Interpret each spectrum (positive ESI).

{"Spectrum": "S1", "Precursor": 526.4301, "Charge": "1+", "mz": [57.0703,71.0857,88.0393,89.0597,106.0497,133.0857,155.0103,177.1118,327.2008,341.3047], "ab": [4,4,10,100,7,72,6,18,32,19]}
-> Likely formula C27H56O8 ([M+NH4]+, ion C27H60NO8+). RT 443 s.
Assigned peaks: 327.2008 = C14H31O8+ | 71.0857 = C5H11+ | 57.0703 = C4H9+
Chance of each structure for C27H56O8 [M+NH4]+: CCCCCCCCCCCCCOCCOCCOCCOCCOCCOCCOCCO, p=0.22 | CCCCCCCCCCCC(C)OCCOCCOCCOCCOCCOCCOCCO (in silico), p=0.06 | CC(C)CCCCCCCCCCOCCOCCOCCOCCOCCOCCOCCO, p=0.04 | none of these, p=0.68

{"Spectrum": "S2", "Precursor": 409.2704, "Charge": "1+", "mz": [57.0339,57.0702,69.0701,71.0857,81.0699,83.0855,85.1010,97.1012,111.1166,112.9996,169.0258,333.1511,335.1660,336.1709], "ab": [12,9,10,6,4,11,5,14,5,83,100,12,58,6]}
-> Likely formula C20H41O6P ([M+H]+, ion C20H42O6P+). This scan alone may not settle the call. RT 445 s.
Assigned peaks: 169.0258 = C4H10O5P+ | 112.9996 = CH6O4P+ | 111.1166 = C8H15+ | 97.1012 = C7H13+ | 85.1010 = C6H13+ | 83.0855 = C6H11+ | 81.0699 = C6H9+ | 71.0857 = C5H11+ | 69.0701 = C5H9+ | 57.0702 = C4H9+ | 57.0339 = C3H5O+
Chance of each structure for C20H41O6P [M+H]+: CCCCCCCCCCCCCCCC1OCC(COP(=O)(O)OC)O1 (in silico), p=0.15 | none of these, p=0.85

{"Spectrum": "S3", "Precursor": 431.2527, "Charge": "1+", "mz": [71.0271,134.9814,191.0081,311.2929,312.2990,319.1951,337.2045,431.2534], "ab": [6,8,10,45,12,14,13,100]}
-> Ion formula probably C20H41NaO6P+. Another ion of the same compound would help confirm this. RT 445 s.

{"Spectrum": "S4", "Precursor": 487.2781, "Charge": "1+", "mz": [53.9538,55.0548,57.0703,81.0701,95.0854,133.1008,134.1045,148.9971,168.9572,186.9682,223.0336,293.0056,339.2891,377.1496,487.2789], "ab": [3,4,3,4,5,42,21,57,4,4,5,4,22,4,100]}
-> Ion formula probably C23H45NaO7P+. RT 447 s.
Assigned peaks: 487.2789 = precursor | 339.2891 = C21H39O3+ | 223.0336 = C5H13NaO6P+ | 148.9971 = C2H7NaO4P+ | 133.1008 = C10H13+ | 95.0854 = C7H11+ | 81.0701 = C6H9+ | 57.0703 = C4H9+ | 55.0548 = C4H7+

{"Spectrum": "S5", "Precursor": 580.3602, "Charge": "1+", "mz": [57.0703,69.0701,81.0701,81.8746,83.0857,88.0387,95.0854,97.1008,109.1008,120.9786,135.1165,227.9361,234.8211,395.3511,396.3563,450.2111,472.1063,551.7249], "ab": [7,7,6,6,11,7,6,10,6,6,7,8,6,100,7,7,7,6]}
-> Ion formula probably C28H55NO9P+. RT 448 s.
Assigned peaks: 395.3511 = C25H47O3+ | 135.1165 = C10H15+ | 109.1008 = C8H13+ | 97.1008 = C7H13+ | 95.0854 = C7H11+ | 88.0387 = C3H6NO2+ | 83.0857 = C6H11+ | 81.0701 = C6H9+ | 69.0701 = C5H9+ | 57.0703 = C4H9+

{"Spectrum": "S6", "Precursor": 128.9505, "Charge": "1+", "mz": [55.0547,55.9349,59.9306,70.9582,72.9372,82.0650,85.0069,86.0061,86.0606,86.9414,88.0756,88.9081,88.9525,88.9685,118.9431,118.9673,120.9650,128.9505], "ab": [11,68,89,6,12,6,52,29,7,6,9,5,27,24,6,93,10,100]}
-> Reads as inorganic or metal-containing ion. RT 449 s.

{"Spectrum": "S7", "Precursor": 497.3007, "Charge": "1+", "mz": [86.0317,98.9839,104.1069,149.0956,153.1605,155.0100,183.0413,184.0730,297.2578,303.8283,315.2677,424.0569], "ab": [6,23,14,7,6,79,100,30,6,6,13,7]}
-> Low-mass fragments fit 149.0956 C10H13O+, 104.1069 C5H14NO+. RT 449 s.

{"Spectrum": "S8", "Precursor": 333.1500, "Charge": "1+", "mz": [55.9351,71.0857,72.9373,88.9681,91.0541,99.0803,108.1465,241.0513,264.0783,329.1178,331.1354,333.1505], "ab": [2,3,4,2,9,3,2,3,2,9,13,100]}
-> Reads as iron adduct ion (FeC18H29O2+). RT 450 s.

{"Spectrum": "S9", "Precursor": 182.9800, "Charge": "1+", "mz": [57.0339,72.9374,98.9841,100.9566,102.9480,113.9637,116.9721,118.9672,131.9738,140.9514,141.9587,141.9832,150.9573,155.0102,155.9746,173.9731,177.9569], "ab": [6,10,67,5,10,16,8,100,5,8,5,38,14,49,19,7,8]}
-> Reads as inorganic or metal-containing ion. RT 450 s.

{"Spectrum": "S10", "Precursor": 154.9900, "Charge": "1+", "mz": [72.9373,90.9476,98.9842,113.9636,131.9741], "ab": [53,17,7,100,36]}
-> Reads as inorganic or metal-containing ion. RT 451 s.

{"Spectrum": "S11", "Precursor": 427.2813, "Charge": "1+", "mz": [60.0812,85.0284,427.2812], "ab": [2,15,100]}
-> Ion formula probably C25H40NaO4+. This scan alone may not settle the call. RT 452 s.
Assigned peaks: 427.2812 = precursor | 85.0284 = C4H5O2+

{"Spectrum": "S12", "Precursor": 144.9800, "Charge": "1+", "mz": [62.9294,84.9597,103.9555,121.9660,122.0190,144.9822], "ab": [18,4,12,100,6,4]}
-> Reads as inorganic or metal-containing ion. RT 453 s.

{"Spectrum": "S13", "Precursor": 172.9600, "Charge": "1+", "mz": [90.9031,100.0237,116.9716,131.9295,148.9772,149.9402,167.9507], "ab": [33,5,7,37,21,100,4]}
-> Reads as inorganic or metal-containing ion. RT 454 s.

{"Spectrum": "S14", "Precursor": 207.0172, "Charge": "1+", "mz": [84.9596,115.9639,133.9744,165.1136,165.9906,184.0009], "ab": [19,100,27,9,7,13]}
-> Reads as inorganic or metal-containing ion. This scan alone may not settle the call. RT 455 s.

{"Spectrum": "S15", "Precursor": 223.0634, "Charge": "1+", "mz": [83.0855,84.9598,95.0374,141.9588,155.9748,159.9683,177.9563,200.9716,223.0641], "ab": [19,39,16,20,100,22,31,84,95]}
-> Reads as inorganic or metal-containing ion. RT 456 s.

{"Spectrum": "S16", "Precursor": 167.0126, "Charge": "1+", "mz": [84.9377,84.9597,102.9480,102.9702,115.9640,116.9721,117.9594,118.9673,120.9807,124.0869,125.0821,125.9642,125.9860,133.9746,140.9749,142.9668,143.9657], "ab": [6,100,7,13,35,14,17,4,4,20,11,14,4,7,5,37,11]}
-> Reads as inorganic or metal-containing ion. RT 457 s.

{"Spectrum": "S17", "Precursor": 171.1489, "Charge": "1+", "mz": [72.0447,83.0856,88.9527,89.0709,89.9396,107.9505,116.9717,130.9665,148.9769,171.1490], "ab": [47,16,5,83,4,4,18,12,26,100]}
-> [M+H]+ of C9H18N2O; best candidate, uncertain: 3-Cyclohexyl-1,1-dimethylurea, CN(C)C(=O)NC1CCCCC1. RT 457 s.
Assigned peaks: 171.1490 = precursor | 89.0709 = C3H9N2O+ (C6H10 lost) | 83.0856 = C6H11+ (C3H8N2O lost) | 72.0447 = C3H6NO+ (C6H13N lost)
Chance of each structure for C9H18N2O [M+H]+: 3-Cyclohexyl-1,1-dimethylurea, CN(C)C(=O)NC1CCCCC1, p=0.57 | none of these, p=0.43

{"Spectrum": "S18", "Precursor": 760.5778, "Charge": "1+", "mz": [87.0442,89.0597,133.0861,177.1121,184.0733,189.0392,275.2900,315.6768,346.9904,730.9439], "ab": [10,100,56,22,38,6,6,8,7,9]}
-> Low-mass fragments fit 133.0861 C6H13O3+, 89.0597 C4H9O2+, 87.0442 C4H7O2+. RT 457 s.

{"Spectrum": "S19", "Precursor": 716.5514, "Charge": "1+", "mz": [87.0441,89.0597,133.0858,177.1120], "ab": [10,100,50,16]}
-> Likely formula C36H74O12 ([M+NH4]+, ion C36H78NO12+). RT 458 s.
Assigned peaks: 177.1120 = C8H17O4+ | 133.0858 = C6H13O3+ | 89.0597 = C4H9O2+ | 87.0441 = C4H7O2+
Chance of each structure for C36H74O12 [M+NH4]+: CCCCCCCCCCCCCCOCCOCCOCCOCCOCCOCCOCCOCCOCCOCCOCCO, p=0.46 | none of these, p=0.54

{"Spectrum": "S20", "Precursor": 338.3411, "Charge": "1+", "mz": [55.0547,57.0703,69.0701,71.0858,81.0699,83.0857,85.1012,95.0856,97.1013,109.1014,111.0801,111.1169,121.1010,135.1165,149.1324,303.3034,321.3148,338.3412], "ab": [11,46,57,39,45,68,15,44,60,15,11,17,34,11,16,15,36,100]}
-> Likely formula C22H43NO ([M+H]+, ion C22H44NO+). RT 458 s.
Assigned peaks: 338.3412 = precursor | 321.3148 = C22H41O+ (NH3 lost) | 303.3034 = C22H39+ (H2O + NH3 lost) | 149.1324 = C11H17+ | 135.1165 = C10H15+ | 121.1010 = C9H13+ | 111.1169 = C8H15+ | 111.0801 = C7H11O+ | 109.1014 = C8H13+ | 97.1013 = C7H13+ | 95.0856 = C7H11+ | 85.1012 = C6H13+ | 83.0857 = C6H11+ | 81.0699 = C6H9+ | 71.0858 = C5H11+ | 69.0701 = C5H9+ | 57.0703 = C4H9+ | 55.0547 = C4H7+

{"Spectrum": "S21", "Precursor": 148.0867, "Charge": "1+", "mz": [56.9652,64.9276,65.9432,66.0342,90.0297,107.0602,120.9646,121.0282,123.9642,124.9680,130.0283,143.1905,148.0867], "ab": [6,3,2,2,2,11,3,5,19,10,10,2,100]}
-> Ion formula probably C8H10N3+. RT 459 s.

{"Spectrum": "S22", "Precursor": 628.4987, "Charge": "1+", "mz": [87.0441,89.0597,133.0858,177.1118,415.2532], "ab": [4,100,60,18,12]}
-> [M+NH4]+ of C32H66O10; a weak lead is CCCCCCCCCCCCCCOCCOCCOCCOCCOCCOCCOCCOCCOCCO or something close to it. Likely class: Organooxygen compounds. RT 461 s.
Assigned peaks: 415.2532 = C18H39O10+ | 177.1118 = C8H17O4+ | 133.0858 = C6H13O3+ | 89.0597 = C4H9O2+ | 87.0441 = C4H7O2+
Chance of each structure for C32H66O10 [M+NH4]+: CCCCCCCCCCCCCCOCCOCCOCCOCCOCCOCCOCCOCCOCCO, p=0.66 | none of these, p=0.34

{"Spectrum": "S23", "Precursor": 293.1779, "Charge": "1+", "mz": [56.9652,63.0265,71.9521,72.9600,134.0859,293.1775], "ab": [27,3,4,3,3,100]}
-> Reads as inorganic or metal-containing ion. RT 462 s.

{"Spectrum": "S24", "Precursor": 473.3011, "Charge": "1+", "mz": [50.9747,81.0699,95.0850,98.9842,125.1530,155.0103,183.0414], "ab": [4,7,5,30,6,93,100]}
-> Tentative formulas, best first: C25H46O6P+, score 0.39. Low-mass fragments fit 95.0850 C7H11+, 81.0699 C6H9+. RT 464 s.

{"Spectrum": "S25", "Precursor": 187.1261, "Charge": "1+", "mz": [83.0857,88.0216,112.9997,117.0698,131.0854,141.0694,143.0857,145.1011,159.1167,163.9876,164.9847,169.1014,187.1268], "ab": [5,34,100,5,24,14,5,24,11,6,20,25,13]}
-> Ion formula probably C9H19N2S+. This scan alone may not settle the call. Some main peaks are unassigned, so the spectrum may be mixed. RT 464 s.

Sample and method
Source: Mus musculus
Mass spectrometer: Q Exactive
Preparation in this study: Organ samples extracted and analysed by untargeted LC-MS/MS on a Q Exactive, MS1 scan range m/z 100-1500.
Sex: female
Material: lung
Study: ABX 3D Mouse Plates 22-28
MassIVE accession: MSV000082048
